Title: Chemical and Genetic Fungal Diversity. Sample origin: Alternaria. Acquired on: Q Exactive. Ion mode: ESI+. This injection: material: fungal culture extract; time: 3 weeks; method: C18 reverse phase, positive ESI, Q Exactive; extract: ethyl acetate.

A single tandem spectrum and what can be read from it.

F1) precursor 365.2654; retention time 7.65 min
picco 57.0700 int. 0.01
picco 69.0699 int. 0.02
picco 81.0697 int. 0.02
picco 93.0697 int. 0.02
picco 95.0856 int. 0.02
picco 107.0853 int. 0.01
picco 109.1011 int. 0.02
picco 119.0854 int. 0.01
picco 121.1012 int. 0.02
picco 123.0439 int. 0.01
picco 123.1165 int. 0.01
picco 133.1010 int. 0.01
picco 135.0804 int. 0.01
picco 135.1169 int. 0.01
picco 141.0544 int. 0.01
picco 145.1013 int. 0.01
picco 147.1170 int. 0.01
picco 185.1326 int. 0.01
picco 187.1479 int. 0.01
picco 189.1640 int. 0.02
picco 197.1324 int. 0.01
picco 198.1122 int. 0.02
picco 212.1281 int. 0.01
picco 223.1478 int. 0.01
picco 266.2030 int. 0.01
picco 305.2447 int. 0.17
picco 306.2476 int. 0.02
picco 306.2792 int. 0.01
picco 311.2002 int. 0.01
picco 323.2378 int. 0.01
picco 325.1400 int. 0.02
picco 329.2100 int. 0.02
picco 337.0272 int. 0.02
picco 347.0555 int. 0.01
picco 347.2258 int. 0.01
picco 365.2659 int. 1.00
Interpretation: Tentative composition C20H38NaO4+. Another ion of the same compound would help confirm this.
